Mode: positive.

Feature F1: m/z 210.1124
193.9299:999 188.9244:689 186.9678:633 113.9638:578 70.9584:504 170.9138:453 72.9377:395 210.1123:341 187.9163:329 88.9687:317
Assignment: Composition C11H16NO3+; not identified further. A better scan would help confirm this. Much of the strong signal is not assigned to this ion. tR 6.6 min.

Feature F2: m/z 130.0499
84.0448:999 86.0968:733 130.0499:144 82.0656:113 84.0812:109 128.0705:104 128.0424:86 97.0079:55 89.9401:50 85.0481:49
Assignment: Likely Pyroglutamic acid, O=C1CCC(C(=O)O)N1 or a close isomer (C5H7NO3, [M+H]+). tR 6.5 min.

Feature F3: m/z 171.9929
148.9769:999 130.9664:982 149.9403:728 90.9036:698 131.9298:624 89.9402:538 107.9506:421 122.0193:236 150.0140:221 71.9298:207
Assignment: Likely iron adduct ion: FeC4H8N2O2+. tR 6.6 min.

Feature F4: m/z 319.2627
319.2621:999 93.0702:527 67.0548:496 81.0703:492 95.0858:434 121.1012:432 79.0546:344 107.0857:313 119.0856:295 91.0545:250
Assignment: A weak lead: FA 20:3;O methyl ester, C21H36O3, [M+H-H2O]+. tR 6.6 min.
Peaks:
  m/z 67.0548 C5H7+
  m/z 79.0546 C6H7+
  m/z 81.0703 C6H9+
  m/z 91.0545 C7H7+
  m/z 93.0702 C7H9+
  m/z 95.0858 C7H11+
  m/z 107.0857 C8H11+
  m/z 119.0856 C9H11+
  m/z 121.1012 C9H13+
  m/z 319.2621 C21H35O2+ precursor

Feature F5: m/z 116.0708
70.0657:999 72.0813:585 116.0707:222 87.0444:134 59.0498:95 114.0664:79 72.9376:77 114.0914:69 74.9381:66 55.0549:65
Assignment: Tentatively Proline, O=C(O)C1CCCN1 (C5H9NO2, [M+H]+). Likely class: Carboxylic acids and derivatives. tR 6.6 min.
Peaks:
  m/z 55.0549 C4H7+ (CH3NO2 lost)
  m/z 59.0498 C3H7O+ (C2H3NO lost)
  m/z 70.0657 C4H8N+ (CH2O2 lost)
  m/z 72.0813 C4H10N+ (CO2 lost)
  m/z 87.0444 C4H7O2+ (CH3N lost)
  m/z 116.0707 C5H10NO2+ precursor
Structure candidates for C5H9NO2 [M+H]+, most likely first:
  Proline, O=C(O)C1CCCN1 (0.68)
  2-imino-3-methylbutanoic acid, CC(C)C(=N)C(=O)O (0.04)
  2-(prop-1-enylamino)acetic acid, CC=CNCC(=O)O (0.03)
  something else (0.25)

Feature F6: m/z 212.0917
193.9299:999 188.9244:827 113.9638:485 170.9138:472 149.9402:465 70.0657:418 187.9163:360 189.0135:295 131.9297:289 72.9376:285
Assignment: Composition C10H14NO4+; not identified further. A better scan would help confirm this. tR 6.6 min.

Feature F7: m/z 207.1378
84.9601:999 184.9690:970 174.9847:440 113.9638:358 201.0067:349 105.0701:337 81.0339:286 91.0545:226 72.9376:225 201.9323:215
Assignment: Low-mass fragments fit 105.0701 C8H9+, 91.0545 C7H7+, 81.0339 C5H5O+. tR 6.6 min.

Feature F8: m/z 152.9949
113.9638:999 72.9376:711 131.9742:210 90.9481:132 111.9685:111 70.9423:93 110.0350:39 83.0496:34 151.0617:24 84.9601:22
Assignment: Reads as inorganic or metal-containing ion. tR 6.6 min.

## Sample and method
Species: Mus musculus
Instrument: Q Exactive Plus
This injection: treatment: infected, carnitine; time: 17 days after infection; health: acute Chagas disease; method: C8 column, positive mode, Q Exactive Plus; material: liver; strain: C3H/HeJ
Study: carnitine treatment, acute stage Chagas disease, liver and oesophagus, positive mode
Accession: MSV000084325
